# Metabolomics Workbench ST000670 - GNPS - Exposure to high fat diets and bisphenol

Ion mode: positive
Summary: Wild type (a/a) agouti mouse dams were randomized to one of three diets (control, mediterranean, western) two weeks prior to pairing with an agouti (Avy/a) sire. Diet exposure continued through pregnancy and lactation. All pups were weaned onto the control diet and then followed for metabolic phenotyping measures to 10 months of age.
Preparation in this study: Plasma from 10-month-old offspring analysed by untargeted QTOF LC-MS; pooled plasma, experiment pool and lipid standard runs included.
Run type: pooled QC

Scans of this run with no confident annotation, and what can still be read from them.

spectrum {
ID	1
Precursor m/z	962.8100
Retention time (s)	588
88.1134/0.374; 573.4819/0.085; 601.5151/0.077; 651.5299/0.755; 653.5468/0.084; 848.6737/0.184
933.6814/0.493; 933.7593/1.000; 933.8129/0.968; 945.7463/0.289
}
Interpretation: Best ion formula, uncertain: C62H108NO6+.

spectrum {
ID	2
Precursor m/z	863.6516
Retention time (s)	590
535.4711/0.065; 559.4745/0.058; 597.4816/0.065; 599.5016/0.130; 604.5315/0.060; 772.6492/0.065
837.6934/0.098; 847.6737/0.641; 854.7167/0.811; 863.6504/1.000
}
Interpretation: The ion is C53H92KO6+. This ion alone may not settle the call. Much of the strong signal is not assigned to this ion.

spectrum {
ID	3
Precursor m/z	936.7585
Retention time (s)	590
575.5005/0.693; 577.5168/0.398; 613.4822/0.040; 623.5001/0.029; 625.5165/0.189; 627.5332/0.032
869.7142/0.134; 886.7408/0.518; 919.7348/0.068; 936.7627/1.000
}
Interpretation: Best ion formula, uncertain: C59H102NO7+.
Peak assignments: 936.7627 C59H102NO7+ precursor | 919.7348 C59H99O7+ | 869.7142 C54H95NO7+• | 627.5332 C41H71O4+ | 625.5165 C41H69O4+ | 623.5001 C41H67O4+ | 613.4822 C39H65O5+ | 577.5168 C37H69O4+ | 575.5005 C37H67O4+

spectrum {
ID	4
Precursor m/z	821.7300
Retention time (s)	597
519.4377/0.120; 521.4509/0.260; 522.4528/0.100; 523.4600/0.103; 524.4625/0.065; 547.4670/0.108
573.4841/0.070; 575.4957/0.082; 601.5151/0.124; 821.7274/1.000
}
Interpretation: Best ion formula, uncertain: C50H97N2O6+.
Peak assignments: 821.7274 C50H97N2O6+ precursor | 601.5151 C34H69N2O6+ | 575.4957 C32H67N2O6+ | 573.4841 C32H65N2O6+ | 547.4670 C30H63N2O6+ | 521.4509 C28H61N2O6+

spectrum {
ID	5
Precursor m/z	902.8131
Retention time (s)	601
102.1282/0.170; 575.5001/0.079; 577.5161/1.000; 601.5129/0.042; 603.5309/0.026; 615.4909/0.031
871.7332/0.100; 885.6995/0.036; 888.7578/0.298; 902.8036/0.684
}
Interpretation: Best ion formula, uncertain: C57H108NO6+.
Peak assignments: 577.5161 C37H69O4+ | 575.5001 C37H67O4+

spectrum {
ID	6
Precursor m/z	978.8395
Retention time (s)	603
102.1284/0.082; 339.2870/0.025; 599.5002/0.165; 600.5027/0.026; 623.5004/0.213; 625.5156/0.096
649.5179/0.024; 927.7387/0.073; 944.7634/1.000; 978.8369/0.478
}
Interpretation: Best ion formula, uncertain: C63H112NO6+. This scan alone may not settle the call.

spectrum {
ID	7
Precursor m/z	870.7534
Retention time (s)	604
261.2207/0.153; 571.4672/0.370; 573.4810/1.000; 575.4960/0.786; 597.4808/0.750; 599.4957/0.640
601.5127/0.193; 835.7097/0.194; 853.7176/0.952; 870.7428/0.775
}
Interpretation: The ion is C55H100NO6+. This scan alone may not settle the call.

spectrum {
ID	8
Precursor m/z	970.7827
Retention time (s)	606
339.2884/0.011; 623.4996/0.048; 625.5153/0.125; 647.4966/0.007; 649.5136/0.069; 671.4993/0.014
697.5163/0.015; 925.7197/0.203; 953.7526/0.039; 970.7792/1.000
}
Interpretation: The ion is C63H104NO6+.

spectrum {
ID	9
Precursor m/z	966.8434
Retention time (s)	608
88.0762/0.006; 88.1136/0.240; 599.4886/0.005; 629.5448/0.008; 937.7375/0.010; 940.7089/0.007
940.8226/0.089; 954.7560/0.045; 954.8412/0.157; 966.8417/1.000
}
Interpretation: Best ion formula, uncertain: C62H112NO6+. This scan alone may not settle the call.

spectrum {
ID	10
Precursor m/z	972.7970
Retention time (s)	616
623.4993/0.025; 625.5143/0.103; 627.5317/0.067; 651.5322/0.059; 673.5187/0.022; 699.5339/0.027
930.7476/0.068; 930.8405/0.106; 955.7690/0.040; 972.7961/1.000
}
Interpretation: Best ion formula, uncertain: C63H106NO6+.
Peak assignments: 972.7961 C63H106NO6+ precursor | 955.7690 C63H103O6+ | 930.7476 C60H100NO6+ | 699.5339 C47H71O4+ | 673.5187 C45H69O4+ | 651.5322 C43H71O4+ | 627.5317 C41H71O4+ | 623.4993 C41H67O4+

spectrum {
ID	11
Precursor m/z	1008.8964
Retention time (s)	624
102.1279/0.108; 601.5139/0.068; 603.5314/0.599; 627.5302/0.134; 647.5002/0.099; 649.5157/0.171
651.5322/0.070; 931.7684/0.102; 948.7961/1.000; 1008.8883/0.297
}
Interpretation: Best ion formula, uncertain: C65H118NO6+. Much of the strong signal is not assigned to this ion.

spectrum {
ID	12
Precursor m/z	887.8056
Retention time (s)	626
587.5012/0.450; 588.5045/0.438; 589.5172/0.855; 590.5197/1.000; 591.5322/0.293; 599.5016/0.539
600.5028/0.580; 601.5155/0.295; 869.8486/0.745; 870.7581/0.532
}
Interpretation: Best ion formula, uncertain: C57H107O6+. This scan alone may not settle the call.

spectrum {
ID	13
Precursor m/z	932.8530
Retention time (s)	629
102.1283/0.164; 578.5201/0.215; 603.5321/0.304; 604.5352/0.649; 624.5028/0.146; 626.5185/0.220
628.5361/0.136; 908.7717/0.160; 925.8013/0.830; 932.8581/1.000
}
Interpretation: Best ion formula, uncertain: C59H112NO6+. What was isolated is the M+2 isotope of that ion.

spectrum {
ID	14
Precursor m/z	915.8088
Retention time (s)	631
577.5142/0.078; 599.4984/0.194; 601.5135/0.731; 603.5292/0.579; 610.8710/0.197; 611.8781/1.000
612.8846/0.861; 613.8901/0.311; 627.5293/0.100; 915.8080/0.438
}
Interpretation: Best ion formula, uncertain: C57H107N2O6+. This ion alone may not settle the call. Much of the strong signal is not assigned to this ion.

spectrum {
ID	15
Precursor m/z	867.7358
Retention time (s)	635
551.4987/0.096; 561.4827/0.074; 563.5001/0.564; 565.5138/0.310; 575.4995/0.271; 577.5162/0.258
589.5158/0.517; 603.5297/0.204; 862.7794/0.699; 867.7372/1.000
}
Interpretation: Best ion formula, uncertain: C54H100NaO6+.
Peak assignments: 867.7372 C54H100NaO6+ precursor | 603.5297 C37H72NaO4+ | 565.5138 C34H70NaO4+ | 561.4827 C34H66NaO4+ | 551.4987 C33H68NaO4+

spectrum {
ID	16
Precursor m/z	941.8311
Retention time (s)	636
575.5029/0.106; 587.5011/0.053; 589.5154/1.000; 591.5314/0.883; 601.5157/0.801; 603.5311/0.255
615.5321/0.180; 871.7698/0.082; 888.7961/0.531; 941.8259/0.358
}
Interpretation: Best ion formula, uncertain: C59H109N2O6+. This ion alone may not settle the call.
Peak assignments: 941.8259 C59H109N2O6+ precursor | 888.7961 C56H106NO6+ | 575.5029 C37H67O4+

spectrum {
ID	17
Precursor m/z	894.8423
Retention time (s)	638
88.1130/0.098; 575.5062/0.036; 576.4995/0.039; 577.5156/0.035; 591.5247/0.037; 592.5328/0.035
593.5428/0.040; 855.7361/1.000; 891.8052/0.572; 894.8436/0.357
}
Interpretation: Best ion formula, uncertain: C56H112NO6+. Much of the strong signal is not assigned to this ion.

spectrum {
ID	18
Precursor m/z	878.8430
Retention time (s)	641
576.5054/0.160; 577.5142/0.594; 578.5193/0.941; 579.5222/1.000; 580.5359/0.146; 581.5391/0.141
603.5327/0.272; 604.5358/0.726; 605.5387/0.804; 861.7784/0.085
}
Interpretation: Best ion formula, uncertain: C56H112NO5+. Much of the strong signal is not assigned to this ion.

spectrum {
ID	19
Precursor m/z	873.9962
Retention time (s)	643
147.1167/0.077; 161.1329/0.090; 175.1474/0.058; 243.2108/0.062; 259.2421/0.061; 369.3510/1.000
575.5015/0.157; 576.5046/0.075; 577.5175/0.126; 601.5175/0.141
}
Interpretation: Fragments with one fitting formula: 161.1329 C12H17+, 147.1167 C11H15+. No formula scored well. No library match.

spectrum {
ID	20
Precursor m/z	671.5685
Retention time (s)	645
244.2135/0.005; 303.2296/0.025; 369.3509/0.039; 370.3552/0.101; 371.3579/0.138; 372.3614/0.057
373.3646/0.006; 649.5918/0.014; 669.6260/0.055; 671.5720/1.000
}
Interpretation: Best ion formula, uncertain: C45H76NaO2+. This ion alone may not settle the call.

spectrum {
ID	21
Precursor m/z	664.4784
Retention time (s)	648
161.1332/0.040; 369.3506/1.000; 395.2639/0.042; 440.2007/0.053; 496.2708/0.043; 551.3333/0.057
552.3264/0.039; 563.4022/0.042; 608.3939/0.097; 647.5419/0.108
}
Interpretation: Formula candidates: C38H66NO8+, score 0.13. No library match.

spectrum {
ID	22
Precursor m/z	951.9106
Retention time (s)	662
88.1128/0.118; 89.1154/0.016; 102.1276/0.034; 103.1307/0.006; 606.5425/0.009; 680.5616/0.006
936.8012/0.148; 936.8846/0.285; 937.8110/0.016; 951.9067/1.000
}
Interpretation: The ion is C60H120NO6+. What was isolated is the M+1 isotope of that ion.

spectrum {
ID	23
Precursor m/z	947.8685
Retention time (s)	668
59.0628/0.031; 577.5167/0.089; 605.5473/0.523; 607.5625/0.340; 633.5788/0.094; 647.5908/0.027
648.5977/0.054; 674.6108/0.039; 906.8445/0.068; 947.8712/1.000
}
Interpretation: Best ion formula, uncertain: C59H115N2O6+. This ion alone may not settle the call.
Peak assignments: 947.8712 C59H115N2O6+ precursor | 906.8445 C57H112NO6+ | 674.6108 C43H80NO4+ | 647.5908 C37H79N2O6+ | 607.5625 C39H75O4+

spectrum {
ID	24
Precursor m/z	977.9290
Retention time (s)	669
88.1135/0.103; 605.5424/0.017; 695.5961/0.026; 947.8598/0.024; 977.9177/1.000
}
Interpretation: Best ion formula, uncertain: C62H122NO6+. What was isolated is the M+1 isotope of that ion.

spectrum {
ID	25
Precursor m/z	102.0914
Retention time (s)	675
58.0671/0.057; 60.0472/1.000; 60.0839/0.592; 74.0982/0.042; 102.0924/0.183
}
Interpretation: Best ion formula, uncertain: C5H12NO+.

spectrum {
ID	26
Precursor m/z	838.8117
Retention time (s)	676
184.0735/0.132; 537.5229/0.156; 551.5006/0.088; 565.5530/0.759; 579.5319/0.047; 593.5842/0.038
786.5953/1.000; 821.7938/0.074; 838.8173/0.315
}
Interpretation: The ion is C53H108NO5+.

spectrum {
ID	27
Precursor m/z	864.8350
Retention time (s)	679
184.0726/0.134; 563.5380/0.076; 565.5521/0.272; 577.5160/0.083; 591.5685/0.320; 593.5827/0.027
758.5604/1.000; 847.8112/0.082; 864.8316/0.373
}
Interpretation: The ion is C55H110NO5+.

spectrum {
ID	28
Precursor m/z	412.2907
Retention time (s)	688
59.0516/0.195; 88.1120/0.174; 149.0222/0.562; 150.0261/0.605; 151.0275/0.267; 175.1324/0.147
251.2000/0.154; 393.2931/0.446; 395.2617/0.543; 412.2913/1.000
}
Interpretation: Fragments with one fitting formula: 88.1120 C5H14N+. No formula scored well. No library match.

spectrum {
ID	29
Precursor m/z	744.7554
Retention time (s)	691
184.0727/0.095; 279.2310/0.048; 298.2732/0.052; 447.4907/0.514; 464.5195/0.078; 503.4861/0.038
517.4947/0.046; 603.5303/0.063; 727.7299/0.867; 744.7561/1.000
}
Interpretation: Ion C50H98NO2+, likely [M+NH4]+ of C50H94O2; structure open.
Possible structures for C50H94O2 [M+NH4]+ (probability): 28% dotriacontyl (9Z,12Z,15Z)-octadeca-9,12,15-trienoate, CCC=CCC=CCC=CCCCCCCCC(=O)OCCCCCCCCCCCCCCCCCCCCCCCCCCCCCCCC | 8% CCC=CCC=CCC=CCCCCCCCC(=O)OCCCCCCCCCCCCCCCCCCCCCCCCCCCCC(C)CC | 7% CCC=CCC=CCC=CCCCCCCCC(=O)OCCCCCCCCCCCCCCCCCCCCCCCCCCCCCC(C)C | 57% other
Peak assignments: 744.7561 C50H98NO2+ precursor | 727.7299 C50H95O2+ | 517.4947 C35H65O2+ | 464.5195 C32H66N+ | 447.4907 C32H63+ | 298.2732 C18H36NO2+ | 279.2310 C18H31O2+

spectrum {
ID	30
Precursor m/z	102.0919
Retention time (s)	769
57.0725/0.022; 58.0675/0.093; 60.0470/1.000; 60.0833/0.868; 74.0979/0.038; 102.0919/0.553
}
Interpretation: Best ion formula, uncertain: C5H12NO+.

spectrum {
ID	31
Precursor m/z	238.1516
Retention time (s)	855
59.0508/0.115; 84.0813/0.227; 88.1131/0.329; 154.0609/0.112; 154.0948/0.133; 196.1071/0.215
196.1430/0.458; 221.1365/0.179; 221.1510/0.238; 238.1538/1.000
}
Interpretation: Fragments with one fitting formula: 84.0813 C5H10N+. Often a marker: 84.0813 (lysine or pipecolate immonium); isomers are possible. No formula scored well. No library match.

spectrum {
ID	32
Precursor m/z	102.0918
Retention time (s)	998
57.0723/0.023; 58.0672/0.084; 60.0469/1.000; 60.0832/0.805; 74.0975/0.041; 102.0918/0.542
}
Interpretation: Best ion formula, uncertain: C5H12NO+.

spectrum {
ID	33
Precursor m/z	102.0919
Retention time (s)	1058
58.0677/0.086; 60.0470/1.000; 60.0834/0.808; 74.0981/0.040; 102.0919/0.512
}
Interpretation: Best ion formula, uncertain: C5H12NO+.

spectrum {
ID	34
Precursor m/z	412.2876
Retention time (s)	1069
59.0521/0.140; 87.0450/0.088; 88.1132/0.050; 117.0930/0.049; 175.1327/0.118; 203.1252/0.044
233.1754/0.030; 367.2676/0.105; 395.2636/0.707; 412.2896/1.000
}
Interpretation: Losses from the precursor: NH3 to 395.2636, CH3NO to 367.2676. Formula candidates: C19H42NO8+, score 0.65; C23H42NO3S+, score 0.27. Assuming C19H42NO8+: fragment formulas: 395.2636 C19H39O8+, 367.2676 C18H39O7+, 233.1754 C12H25O4+, 175.1327 C9H19O3+, 87.0450 C4H7O2+. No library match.
